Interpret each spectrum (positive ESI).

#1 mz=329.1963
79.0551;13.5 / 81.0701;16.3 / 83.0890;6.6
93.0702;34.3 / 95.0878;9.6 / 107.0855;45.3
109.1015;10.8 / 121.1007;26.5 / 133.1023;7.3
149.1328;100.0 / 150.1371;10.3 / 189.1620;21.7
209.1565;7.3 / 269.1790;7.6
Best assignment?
C17H29O6+; most likely C17H28O6 as [M+H]+. No structure assigned. Class: Carboxylic acids and derivatives. (p = 0.86). RT = 214 s.
Annotated peaks: 149.1328 C11H17+ (C6H12O6 lost); 133.1023 C10H13+ (C7H16O6 lost); 109.1015 C8H13+; 107.0855 C8H11+; 93.0702 C7H9+; 81.0701 C6H9+; 79.0551 C6H7+

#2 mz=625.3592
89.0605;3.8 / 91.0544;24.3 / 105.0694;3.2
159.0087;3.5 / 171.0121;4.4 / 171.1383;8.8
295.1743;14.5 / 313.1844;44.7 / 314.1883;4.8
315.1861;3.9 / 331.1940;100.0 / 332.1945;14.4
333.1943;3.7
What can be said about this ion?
Ion formula probably C34H57O6S2+. (p = 0.89). RT = 214 s.
Structure candidates for C17H28O3S [2M+H]+, most likely first: 4-undecylbenzenesulfonic acid, CCCCCCCCCCCc1ccc(S(=O)(=O)O)cc1 (0.30); not listed (0.70)
Annotated peaks: 331.1940 C17H31O4S+; 313.1844 C17H29O3S+; 295.1743 C17H27O2S+; 171.1383 C10H19O2+; 171.0121 C7H7O3S+; 91.0544 C7H7+

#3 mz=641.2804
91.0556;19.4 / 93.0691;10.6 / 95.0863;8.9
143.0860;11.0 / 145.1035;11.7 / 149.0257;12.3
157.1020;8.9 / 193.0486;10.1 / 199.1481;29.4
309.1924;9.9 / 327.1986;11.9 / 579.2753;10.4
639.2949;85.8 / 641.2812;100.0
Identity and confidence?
Small ions: 157.1020 C12H13+, 143.0860 C11H11+, 95.0863 C7H11+. RT = 217 s

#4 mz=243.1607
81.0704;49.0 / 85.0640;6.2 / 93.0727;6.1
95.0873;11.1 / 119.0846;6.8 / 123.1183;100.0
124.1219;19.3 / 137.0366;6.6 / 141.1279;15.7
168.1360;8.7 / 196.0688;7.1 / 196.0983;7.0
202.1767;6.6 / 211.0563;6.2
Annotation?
C13H23O4+; most likely C13H22O4 as [M+H]+. No structure assigned. A better scan would help confirm this. (p = 0.77). RT = 218 s.
Annotated peaks: 141.1279 C9H17O+ (C4H6O3 lost); 123.1183 C9H15+ (C4H8O4 lost); 81.0704 C6H9+ (C7H14O4 lost)

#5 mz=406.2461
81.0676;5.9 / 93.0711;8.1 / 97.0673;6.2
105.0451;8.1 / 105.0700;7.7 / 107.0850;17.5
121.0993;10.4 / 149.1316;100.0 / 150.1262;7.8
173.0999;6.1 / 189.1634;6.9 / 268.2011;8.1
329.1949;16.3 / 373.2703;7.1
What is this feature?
Ion formula probably C19H36NO8+. Another ion of the same compound would help confirm this. RT = 218 s

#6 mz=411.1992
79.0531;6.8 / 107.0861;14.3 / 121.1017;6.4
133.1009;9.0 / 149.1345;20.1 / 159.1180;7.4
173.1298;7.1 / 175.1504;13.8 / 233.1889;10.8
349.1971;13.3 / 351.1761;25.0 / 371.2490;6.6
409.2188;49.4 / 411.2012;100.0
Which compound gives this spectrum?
Ion formula probably C19H32NaO8+. RT = 221 s

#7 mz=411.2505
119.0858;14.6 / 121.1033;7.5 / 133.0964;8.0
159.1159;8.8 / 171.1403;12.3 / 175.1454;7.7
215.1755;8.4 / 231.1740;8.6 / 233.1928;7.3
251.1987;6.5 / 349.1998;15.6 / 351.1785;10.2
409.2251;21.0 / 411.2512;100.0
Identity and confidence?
Ion formula probably C24H36NaO4+. RT = 222 s

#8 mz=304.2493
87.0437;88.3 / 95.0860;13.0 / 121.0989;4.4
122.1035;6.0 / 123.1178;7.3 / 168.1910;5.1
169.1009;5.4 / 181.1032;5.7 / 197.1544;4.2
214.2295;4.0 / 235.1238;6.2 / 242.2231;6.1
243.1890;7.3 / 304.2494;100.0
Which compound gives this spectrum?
Ion formula probably C16H34NO4+. A better scan would help confirm this. (p = 0.75). RT = 223 s.
Annotated peaks: 304.2494 precursor; 123.1178 C9H15+ (C7H19NO4 lost); 95.0860 C7H11+; 87.0437 C4H7O2+

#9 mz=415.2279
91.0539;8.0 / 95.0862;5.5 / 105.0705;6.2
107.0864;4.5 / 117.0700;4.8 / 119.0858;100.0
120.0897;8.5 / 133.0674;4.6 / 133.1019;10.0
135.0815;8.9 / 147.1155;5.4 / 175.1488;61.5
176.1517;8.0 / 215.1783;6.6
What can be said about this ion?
Small ions: 135.0815 C9H11O+, 133.1019 C10H13+, 119.0858 C9H11+, 105.0705 C8H9+, 95.0862 C7H11+, 91.0539 C7H7+. RT = 224 s

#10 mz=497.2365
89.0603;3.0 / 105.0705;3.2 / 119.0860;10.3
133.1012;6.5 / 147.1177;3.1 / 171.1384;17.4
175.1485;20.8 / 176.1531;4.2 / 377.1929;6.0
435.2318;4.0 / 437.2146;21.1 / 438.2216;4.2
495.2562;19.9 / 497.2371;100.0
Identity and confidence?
Ion formula probably C23H38NaO10+. (p = 0.68). RT = 225 s.
Annotated peaks: 497.2371 precursor; 438.2216 C21H35NaO8+•; 437.2146 C21H34NaO8+ (C2H4O2 lost); 377.1929 C19H30NaO6+ (C4H8O4 lost); 175.1485 C13H19+; 171.1384 C10H19O2+; 147.1177 C11H15+; 133.1012 C10H13+; 119.0860 C9H11+; 105.0705 C8H9+; 89.0603 C4H9O2+

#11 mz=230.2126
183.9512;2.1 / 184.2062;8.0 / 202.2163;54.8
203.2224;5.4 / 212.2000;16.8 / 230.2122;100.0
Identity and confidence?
Ion formula probably C13H28NO2+. A better scan would help confirm this. (p = 0.89). RT = 226 s.
Annotated peaks: 230.2122 precursor; 202.2163 C12H28NO+ (CO lost); 184.2062 C12H26N+ (CH2O2 lost)

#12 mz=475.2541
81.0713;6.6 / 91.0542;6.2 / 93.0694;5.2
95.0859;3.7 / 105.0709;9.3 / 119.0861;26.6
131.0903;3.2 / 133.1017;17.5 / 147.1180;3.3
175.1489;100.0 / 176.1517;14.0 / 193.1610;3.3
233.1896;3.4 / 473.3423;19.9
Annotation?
Ion formula probably C22H36N4NaO6+. This spectrum alone may not be enough to confirm it. (p = 0.60). RT = 226 s.
Structure candidates for C11H18N2O3 [2M+Na]+, most likely first: pentobarbital, CCCC(C)C1(CC)C(=O)NC(=O)NC1=O (0.30); CCC(C)C1NC(=O)C2C(O)CCN2C1=O (0.04); CC(C)CC1NC(=O)C2C(O)CCN2C1=O (0.03); cyclo(L-Leu-L-4-Hyp), CC(C)CC1NC(=O)C2CC(O)CN2C1=O (0.03); not listed (0.60)
Annotated peaks: 175.1489 C13H19+; 133.1017 C10H13+; 119.0861 C9H11+; 105.0709 C8H9+; 93.0694 C7H9+; 91.0542 C7H7+

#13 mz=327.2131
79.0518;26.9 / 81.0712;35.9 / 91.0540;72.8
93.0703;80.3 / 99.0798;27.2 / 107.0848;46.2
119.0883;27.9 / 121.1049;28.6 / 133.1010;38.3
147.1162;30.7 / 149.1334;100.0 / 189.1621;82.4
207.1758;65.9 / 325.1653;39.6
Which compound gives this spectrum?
Small ions: 149.1334 C11H17+, 133.1010 C10H13+, 93.0703 C7H9+, 91.0540 C7H7+. RT = 227 s

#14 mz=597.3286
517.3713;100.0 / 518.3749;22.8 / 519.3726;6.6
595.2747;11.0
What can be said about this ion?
[M+Na]+ of C26H54O11S; a weak lead is CCCCCCCCCCCCOCCOCCOCCOCCOCCOCCOCCOS(=O)(=O)O or something close to it. Another ion of the same compound would help confirm this. (p = 0.62). RT = 229 s.
Annotated peaks: 517.3713 C26H54NaO8+ (SO3 lost)

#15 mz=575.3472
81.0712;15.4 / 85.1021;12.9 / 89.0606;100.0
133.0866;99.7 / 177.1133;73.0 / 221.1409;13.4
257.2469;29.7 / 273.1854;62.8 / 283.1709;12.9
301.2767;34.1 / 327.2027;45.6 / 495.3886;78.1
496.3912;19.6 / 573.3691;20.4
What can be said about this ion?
[M+H]+ of C26H54O11S; a weak lead is CCCCCCCCCCCCOCCOCCOCCOCCOCCOCCOCCOS(=O)(=O)O or something close to it. (p = 0.66). RT = 230 s.
Structure candidates for C26H54O11S [M+H]+, most likely first: CCCCCCCCCCCCOCCOCCOCCOCCOCCOCCOCCOS(=O)(=O)O (0.66); not listed (0.34)
Annotated peaks: 495.3886 C26H55O8+ (SO3 lost); 327.2027 C14H31O8+; 301.2767 C18H37O3+; 283.1709 C19H23O2+; 273.1854 C18H25O2+; 177.1133 C8H17O4+; 133.0866 C6H13O3+; 89.0606 C4H9O2+; 85.1021 C6H13+

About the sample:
Sample origin: Homo sapiens
MS platform: maXis
Sample: method: maXis QTOF LC-MS
Dataset: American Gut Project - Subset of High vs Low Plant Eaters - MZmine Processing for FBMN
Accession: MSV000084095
